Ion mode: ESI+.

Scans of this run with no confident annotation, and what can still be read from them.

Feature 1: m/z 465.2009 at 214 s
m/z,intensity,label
465.1993,999,precursor
420.2849,28,
274.1444,25,C16H20NO3+
233.1658,21,C14H21N2O+
183.1153,24,
180.1013,27,C10H14NO2+
166.0868,46,C9H12NO2+
156.0770,89,
152.0543,40,
146.0596,28,C9H8NO+
136.0759,118,C8H10NO+
121.0653,25,C8H9O+
120.0809,307,C8H10N+
112.0874,21,
110.0714,96,
95.0494,24,C6H7O+
86.0965,431,C5H12N+
84.0810,45,C5H10N+
81.0699,25,C6H9+
72.0812,88,C4H10N+
70.0655,151,C4H8N+
Assignment: C24H30N2NaO6+; most likely C24H30N2O6 as [M+Na]+. No structure assigned. Class: Cinnamic acids and derivatives. Another ion of the same compound would help confirm this.

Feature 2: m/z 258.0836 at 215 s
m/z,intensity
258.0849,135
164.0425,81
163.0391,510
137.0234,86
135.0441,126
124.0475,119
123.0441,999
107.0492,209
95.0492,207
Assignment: By mass alone: 123.0441 C7H7O2+, 107.0492 C7H7O+, 95.0492 C6H7O+.

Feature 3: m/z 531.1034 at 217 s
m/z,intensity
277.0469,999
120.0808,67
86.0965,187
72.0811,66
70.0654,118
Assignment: By mass alone: 120.0808 C8H10N+, 86.0965 C5H12N+, 72.0811 C4H10N+, 70.0654 C4H8N+.

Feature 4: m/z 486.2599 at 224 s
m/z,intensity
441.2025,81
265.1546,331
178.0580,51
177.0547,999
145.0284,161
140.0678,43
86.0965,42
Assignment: Candidate ion formulas, none certain: C26H36N3O6+, score 0.25.

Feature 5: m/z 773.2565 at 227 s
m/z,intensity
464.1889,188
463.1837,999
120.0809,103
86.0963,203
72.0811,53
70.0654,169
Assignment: By mass alone: 120.0809 C8H10N+, 86.0963 C5H12N+, 72.0811 C4H10N+, 70.0654 C4H8N+.

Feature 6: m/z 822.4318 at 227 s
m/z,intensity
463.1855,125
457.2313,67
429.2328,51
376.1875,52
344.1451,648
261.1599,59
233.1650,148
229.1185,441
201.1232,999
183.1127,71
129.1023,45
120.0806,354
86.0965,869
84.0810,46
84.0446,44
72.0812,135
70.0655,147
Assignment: By mass alone: 120.0806 C8H10N+, 86.0965 C5H12N+, 72.0812 C4H10N+, 70.0655 C4H8N+.

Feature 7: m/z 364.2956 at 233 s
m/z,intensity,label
364.2953,999,precursor
347.2698,199,C21H35N2O2+
346.1661,47,
335.2689,320,C20H35N2O2+
329.2582,99,C21H33N2O+
317.2594,125,C20H33N2O+
231.1376,58,
221.1537,87,C14H21O2+
213.1283,101,
203.1436,43,C14H19O+
175.1482,41,C13H19+
156.1023,43,C8H14NO2+
145.1010,45,C11H13+
126.0222,178,
121.1014,53,C9H13+
119.0856,48,C9H11+
97.0648,40,
95.0855,96,C7H11+
95.0604,122,C5H7N2+
93.0698,40,C7H9+
85.0651,41,C5H9O+
81.0701,54,C6H9+
Assignment: Ion formula probably C21H38N3O2+. This spectrum alone may not be enough to confirm it.

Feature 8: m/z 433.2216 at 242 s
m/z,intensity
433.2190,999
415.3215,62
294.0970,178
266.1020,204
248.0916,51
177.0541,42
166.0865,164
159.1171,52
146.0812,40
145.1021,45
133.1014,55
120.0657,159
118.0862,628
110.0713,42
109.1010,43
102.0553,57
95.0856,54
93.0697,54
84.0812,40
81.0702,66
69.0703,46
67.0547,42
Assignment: By mass alone: 159.1171 C12H15+, 146.0812 C6H12NO3+, 133.1014 C10H13+, 120.0657 C4H10NO3+, 118.0862 C5H12NO2+, 110.0713 C5H8N3+, 109.1010 C8H13+, 102.0553 C4H8NO2+, 95.0856 C7H11+, 93.0697 C7H9+, 84.0812 C5H10N+, 81.0702 C6H9+, 69.0703 C5H9+, 67.0547 C5H7+.

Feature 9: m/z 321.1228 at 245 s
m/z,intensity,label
261.1022,999,C17H13N2O+
165.0905,44,
135.1167,41,
130.0652,221,C9H8N+
123.1165,56,
119.0855,57,C9H11+
109.1013,81,
95.0856,135,C7H11+
93.0703,45,C7H9+
84.0809,57,C5H10N+
81.0704,99,C6H9+
67.0545,52,C5H7+
Assignment: C19H17N2O3+; most likely C19H16N2O3 as [M+H]+. No structure assigned.
Ranked candidates for C19H16N2O3 [M+H]+: CC(=O)CC1(O)c2cc(C)ccc2-n2c1nc1ccccc1c2=O 34%; CC(=O)OC1(Cc2c[nH]c3ccccc23)Nc2ccccc2C1=O (in silico) 3%; none of these 63%

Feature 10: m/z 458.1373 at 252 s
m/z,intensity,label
343.0757,260,C17H15N2O4S+
316.0796,60,
315.0789,999,C16H15N2O3S+
274.0533,455,C14H12NO3S+
256.0411,127,C11H12O5S+•
233.1613,54,
228.0479,841,C13H10NOS+
199.8718,51,
184.1037,54,
171.1178,66,C13H15+
149.1316,64,C11H17+
137.9810,64,
133.1011,83,C10H13+
116.0706,316,C5H10NO2+
111.0799,53,C7H11O+
95.0855,95,C7H11+
86.0963,75,C5H12N+
84.0809,105,C5H10N+
82.9149,50,
81.0700,89,C6H9+
72.0809,48,C4H10N+
70.0655,74,C4H8N+
Assignment: Ion formula probably C22H24N3O6S+.
Ranked candidates for C22H23N3O6S [M+H]+: O=C(NC(CO)C(=O)N1CCCC1C(=O)O)C1CSC(c2ccc3ccccc3c2O)=N1 (in silico) 16%; none of these 84%

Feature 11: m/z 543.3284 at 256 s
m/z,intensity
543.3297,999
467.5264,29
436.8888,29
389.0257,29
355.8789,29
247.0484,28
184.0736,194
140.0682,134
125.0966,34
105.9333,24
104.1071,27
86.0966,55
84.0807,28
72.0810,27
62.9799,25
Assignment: By mass alone: 125.0966 C8H13O+, 104.1071 C5H14NO+, 86.0966 C5H12N+, 84.0807 C5H10N+, 72.0810 C4H10N+.

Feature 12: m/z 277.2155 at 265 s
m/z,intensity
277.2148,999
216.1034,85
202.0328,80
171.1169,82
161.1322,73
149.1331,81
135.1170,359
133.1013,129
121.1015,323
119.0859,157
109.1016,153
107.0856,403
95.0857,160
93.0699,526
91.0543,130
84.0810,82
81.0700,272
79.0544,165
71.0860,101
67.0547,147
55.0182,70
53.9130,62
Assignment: By mass alone: 161.1322 C12H17+, 149.1331 C11H17+, 135.1170 C10H15+, 133.1013 C10H13+, 121.1015 C9H13+, 119.0859 C9H11+, 109.1016 C8H13+, 107.0856 C8H11+, 95.0857 C7H11+, 93.0699 C7H9+, 91.0543 C7H7+, 84.0810 C5H10N+, 81.0700 C6H9+, 79.0544 C6H7+, 71.0860 C5H11+, 67.0547 C5H7+, 55.0182 C3H3O+.

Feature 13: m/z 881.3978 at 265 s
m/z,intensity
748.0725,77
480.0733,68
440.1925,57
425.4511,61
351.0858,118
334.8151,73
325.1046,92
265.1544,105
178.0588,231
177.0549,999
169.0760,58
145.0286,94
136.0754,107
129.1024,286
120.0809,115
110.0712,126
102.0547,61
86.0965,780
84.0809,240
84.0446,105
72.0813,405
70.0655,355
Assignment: By mass alone: 129.1024 C6H13N2O+, 120.0809 C8H10N+, 110.0712 C5H8N3+, 102.0547 C4H8NO2+, 86.0965 C5H12N+, 84.0809 C5H10N+, 84.0446 C4H6NO+, 72.0813 C4H10N+, 70.0655 C4H8N+.

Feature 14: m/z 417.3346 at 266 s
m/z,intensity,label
399.3276,760,C27H43O2+
399.2176,245,
381.3148,999,C27H41O+
302.1413,173,
255.2112,184,C19H27+
253.1938,181,
230.1216,178,
227.1801,155,C17H23+
213.1639,163,C16H21+
199.1484,213,C15H19+
159.1166,219,C12H15+
147.1172,160,C11H15+
145.1019,355,C11H13+
135.1165,150,C10H15+
132.0117,150,
123.1170,161,C9H15+
121.1016,370,C9H13+
119.0855,184,C9H11+
109.1015,427,C8H13+
107.0857,188,C8H11+
93.0700,166,C7H9+
81.0702,431,C6H9+
Assignment: The ion is C27H45O3+. Class: Steroids and steroid derivatives.
Ranked candidates: Secalciferol, C=C1CCC(O)CC1=CC=C1CCCC2(C)C1CCC2C(C)CCC(O)C(C)(C)O as [M+H]+ 27%; 3alpha,7alpha,12alpha-trihydroxy-5beta-cholestan-26-al, CC(C=O)CCCC(C)C1CCC2C3C(O)CC4CC(O)CCC4(C)C3CC(O)C12C as [M+H-H2O]+ 8%; Calcitriol, C=C1C(=CC=C2CCCC3(C)C2CCC3C(C)CCCC(C)(C)O)CC(O)CC1O as [M+H]+ 6%; 20S,24S-dihydroxycholecalciferol, C=C1CCC(O)CC1=CC=C1CCCC2(C)C1CCC2C(C)(O)CCC(O)C(C)C as [M+H]+ 5%; 5beta-Bufol, CC(CCCC(C)(O)CO)C1CCC2C3C(O)CC4CC(O)CCC4(C)C3CC(O)C12C as [M+H-2H2O]+ 4%; none of these 50%

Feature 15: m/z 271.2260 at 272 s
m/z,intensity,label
235.2058,310,C16H27O+
217.1955,553,C16H25+
192.9110,262,
176.1431,245,
161.1325,264,
147.1168,383,C11H15+
135.1170,517,C10H15+
133.1014,354,C10H13+
123.1172,254,C9H15+
121.1014,587,C9H13+
111.1168,271,C8H15+
109.1012,520,C8H13+
107.0855,323,C8H11+
97.1013,871,C7H13+
95.0856,999,C7H11+
93.0698,269,C7H9+
83.0857,743,C6H11+
81.0702,681,C6H9+
69.0702,776,C5H9+
67.0546,232,C5H7+
57.0704,255,C4H9+
55.0547,395,C4H7+
Assignment: The ion is C16H31O3+. Class: Fatty Acyls.

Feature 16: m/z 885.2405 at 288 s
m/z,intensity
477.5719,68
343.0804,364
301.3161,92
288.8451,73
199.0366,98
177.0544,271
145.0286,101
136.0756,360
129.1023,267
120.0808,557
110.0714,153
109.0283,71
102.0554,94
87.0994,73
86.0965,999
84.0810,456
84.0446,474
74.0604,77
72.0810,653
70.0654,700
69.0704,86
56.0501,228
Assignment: By mass alone: 136.0756 C8H10NO+, 129.1023 C6H13N2O+, 120.0808 C8H10N+, 110.0714 C5H8N3+, 109.0283 C6H5O2+, 102.0554 C4H8NO2+, 86.0965 C5H12N+, 84.0810 C5H10N+, 84.0446 C4H6NO+, 74.0604 C3H8NO+, 72.0810 C4H10N+, 70.0654 C4H8N+, 69.0704 C5H9+, 56.0501 C3H6N+.

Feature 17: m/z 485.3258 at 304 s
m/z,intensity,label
485.3203,122,
439.3210,64,C29H43O3+
201.1637,126,C15H21+
189.1642,99,C14H21+
187.1477,130,C14H19+
175.1479,131,C13H19+
173.1325,121,C13H17+
162.1126,999,
161.1328,67,C12H17+
159.1169,183,C12H15+
147.1170,133,C11H15+
145.1010,175,C11H13+
140.0683,159,
133.1011,116,C10H13+
121.1010,57,C9H13+
119.0858,110,C9H11+
109.1013,136,C8H13+
107.0857,117,C8H11+
101.0598,68,C5H9O2+
95.0855,142,C7H11+
93.0703,63,C7H9+
81.0701,111,C6H9+
Assignment: C30H45O5+; most likely C30H44O5 as [M+H]+. No structure assigned.

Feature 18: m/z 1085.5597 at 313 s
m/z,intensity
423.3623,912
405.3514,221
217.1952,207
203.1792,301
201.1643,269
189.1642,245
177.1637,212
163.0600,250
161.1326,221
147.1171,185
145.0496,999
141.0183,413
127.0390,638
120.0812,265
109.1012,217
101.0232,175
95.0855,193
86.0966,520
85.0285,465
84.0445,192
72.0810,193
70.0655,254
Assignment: By mass alone: 161.1326 C12H17+, 147.1171 C11H15+, 127.0390 C6H7O3+, 120.0812 C8H10N+, 109.1012 C8H13+, 101.0232 C4H5O3+, 95.0855 C7H11+, 86.0966 C5H12N+, 85.0285 C4H5O2+, 84.0445 C4H6NO+, 72.0810 C4H10N+, 70.0655 C4H8N+.

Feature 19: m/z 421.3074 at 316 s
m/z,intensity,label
403.2962,999,C24H39N2O3+
203.1423,265,C14H19O+
199.1486,290,C15H19+
189.1275,298,C13H17O+
185.1325,148,C14H17+
175.1126,151,C12H15O+
175.0759,145,C11H11O2+
161.1326,160,C12H17+
161.0959,285,C11H13O+
159.1173,321,C12H15+
157.1011,173,C12H13+
149.0960,154,C10H13O+
145.1012,263,C11H13+
135.0807,144,C9H11O+
133.1013,155,C10H13+
131.0857,151,C10H11+
119.0858,268,C9H11+
114.0914,317,C6H12NO+
109.1013,330,C8H13+
107.0858,282,C8H11+
95.0856,289,C7H11+
81.0702,311,C6H9+
Assignment: C24H41N2O4+; most likely C24H40N2O4 as [M+H]+. No structure assigned. This scan alone may not settle the call.

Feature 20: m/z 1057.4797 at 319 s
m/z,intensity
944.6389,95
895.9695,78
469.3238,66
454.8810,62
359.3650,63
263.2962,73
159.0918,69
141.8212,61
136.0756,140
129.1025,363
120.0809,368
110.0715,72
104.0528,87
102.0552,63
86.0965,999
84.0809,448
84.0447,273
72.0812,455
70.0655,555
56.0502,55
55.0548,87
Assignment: By mass alone: 159.0918 C10H11N2+, 129.1025 C6H13N2O+, 120.0809 C8H10N+, 102.0552 C4H8NO2+, 86.0965 C5H12N+, 84.0809 C5H10N+, 84.0447 C4H6NO+, 72.0812 C4H10N+, 70.0655 C4H8N+, 56.0502 C3H6N+, 55.0548 C4H7+.

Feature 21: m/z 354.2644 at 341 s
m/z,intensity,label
354.2661,394,precursor
309.2566,56,
308.8981,250,
294.2412,129,
265.7641,64,
219.9011,53,
200.8702,60,
199.1471,61,
191.1121,66,
131.0872,51,
103.0754,999,C5H11O2+
95.0855,63,C7H11+
87.0440,62,C4H7O2+
59.0498,103,C3H7O+
Assignment: Ion formula probably C20H36NO4+. This scan alone may not settle the call.

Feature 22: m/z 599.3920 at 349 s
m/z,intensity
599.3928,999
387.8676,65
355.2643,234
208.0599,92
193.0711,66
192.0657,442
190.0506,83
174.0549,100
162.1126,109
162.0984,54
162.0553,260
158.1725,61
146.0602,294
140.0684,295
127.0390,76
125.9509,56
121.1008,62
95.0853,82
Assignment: By mass alone: 162.1126 C7H16NO3+, 127.0390 C6H7O3+, 121.1008 C9H13+, 95.0853 C7H11+.
